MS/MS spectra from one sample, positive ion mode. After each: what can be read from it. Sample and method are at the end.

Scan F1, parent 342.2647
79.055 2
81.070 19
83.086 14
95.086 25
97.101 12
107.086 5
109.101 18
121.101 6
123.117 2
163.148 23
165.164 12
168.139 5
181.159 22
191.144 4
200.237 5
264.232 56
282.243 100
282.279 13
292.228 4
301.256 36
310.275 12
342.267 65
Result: Low-mass fragments fit 168.139 C10H18NO+, 165.164 C12H21+, 163.148 C12H19+, 121.101 C9H13+, 109.101 C8H13+, 97.101 C7H13+, 95.086 C7H11+, 83.086 C6H11+, 81.070 C6H9+. No formula scored well. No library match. RT 11.1 min.

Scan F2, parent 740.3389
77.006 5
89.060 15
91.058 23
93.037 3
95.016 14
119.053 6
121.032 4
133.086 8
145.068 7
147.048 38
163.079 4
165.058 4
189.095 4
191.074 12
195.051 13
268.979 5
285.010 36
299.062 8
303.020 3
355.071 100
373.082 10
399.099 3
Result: Low-mass fragments fit 133.086 C6H13O3+, 89.060 C4H9O2+. No formula scored well. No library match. RT 11.3 min.

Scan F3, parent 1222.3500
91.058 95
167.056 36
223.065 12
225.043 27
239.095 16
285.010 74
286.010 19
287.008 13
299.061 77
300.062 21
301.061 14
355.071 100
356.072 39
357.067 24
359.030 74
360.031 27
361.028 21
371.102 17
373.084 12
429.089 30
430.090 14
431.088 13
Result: Likely siloxane background ion. Confidence 0.95. RT 11.4 min.

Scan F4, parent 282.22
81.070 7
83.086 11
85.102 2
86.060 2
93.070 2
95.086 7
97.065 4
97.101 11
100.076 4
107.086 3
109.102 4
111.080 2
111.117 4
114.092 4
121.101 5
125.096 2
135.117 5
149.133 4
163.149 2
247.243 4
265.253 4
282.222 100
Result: Low-mass fragments fit 163.149 C12H19+, 149.133 C11H17+, 135.117 C10H15+, 121.101 C9H13+, 111.117 C8H15+, 109.102 C8H13+, 107.086 C8H11+, 97.101 C7H13+, 95.086 C7H11+, 93.070 C7H9+, 85.102 C6H13+, 83.086 C6H11+, 81.070 C6H9+. No formula scored well. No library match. RT 11.4 min.

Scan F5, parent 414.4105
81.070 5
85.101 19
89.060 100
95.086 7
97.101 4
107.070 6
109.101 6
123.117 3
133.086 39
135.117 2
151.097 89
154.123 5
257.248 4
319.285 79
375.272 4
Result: Low-mass fragments fit 151.097 C6H15O4+, 133.086 C6H13O3+, 109.101 C8H13+, 107.070 C4H11O3+, 95.086 C7H11+, 89.060 C4H9O2+, 85.101 C6H13+. No formula scored well. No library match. RT 11.5 min.

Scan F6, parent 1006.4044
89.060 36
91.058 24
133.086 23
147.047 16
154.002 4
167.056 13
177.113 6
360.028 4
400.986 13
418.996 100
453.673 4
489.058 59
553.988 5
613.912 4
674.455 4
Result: Low-mass fragments fit 133.086 C6H13O3+, 89.060 C4H9O2+. No formula scored well. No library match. RT 11.6 min.

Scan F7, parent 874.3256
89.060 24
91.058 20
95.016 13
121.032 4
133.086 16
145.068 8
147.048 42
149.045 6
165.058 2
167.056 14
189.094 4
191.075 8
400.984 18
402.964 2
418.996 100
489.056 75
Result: Low-mass fragments fit 133.086 C6H13O3+, 89.060 C4H9O2+. No formula scored well. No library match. RT 11.6 min.

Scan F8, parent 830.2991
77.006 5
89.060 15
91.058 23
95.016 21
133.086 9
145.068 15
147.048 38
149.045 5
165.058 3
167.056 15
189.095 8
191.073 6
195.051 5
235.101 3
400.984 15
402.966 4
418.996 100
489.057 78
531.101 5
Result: Low-mass fragments fit 133.086 C6H13O3+, 89.060 C4H9O2+. No formula scored well. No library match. RT 11.6 min.

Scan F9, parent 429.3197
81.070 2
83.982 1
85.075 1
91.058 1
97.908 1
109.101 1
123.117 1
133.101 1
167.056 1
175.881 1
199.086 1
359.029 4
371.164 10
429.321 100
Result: Likely siloxane background ion. Confidence 0.95. RT 11.8 min.

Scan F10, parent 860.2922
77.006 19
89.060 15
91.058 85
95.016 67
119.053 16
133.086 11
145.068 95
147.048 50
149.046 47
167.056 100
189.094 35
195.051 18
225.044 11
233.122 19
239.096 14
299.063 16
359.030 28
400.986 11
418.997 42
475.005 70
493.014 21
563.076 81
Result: Low-mass fragments fit 133.086 C6H13O3+, 89.060 C4H9O2+. No formula scored well. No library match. RT 12.3 min.

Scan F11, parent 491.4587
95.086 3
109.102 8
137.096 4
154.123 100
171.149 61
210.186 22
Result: Low-mass fragments fit 171.149 C9H19N2O+, 154.123 C9H16NO+, 109.102 C8H13+. No formula scored well. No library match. RT 12.4 min.

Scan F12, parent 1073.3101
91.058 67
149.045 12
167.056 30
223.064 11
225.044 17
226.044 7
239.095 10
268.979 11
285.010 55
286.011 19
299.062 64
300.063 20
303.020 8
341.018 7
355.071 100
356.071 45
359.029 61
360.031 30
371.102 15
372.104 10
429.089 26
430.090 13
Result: Likely siloxane background ion. Confidence 0.95. RT 12.4 min.

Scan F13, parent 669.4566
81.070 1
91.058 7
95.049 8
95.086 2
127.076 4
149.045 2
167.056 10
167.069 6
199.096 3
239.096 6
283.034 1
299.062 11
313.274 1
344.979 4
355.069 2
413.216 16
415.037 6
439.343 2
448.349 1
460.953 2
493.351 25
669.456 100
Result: Low-mass fragments fit 127.076 C7H11O2+, 95.086 C7H11+, 95.049 C6H7O+. No formula scored well. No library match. RT 12.5 min.

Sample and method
Source given for the study: environmental samples
MS platform: Q Exactive
This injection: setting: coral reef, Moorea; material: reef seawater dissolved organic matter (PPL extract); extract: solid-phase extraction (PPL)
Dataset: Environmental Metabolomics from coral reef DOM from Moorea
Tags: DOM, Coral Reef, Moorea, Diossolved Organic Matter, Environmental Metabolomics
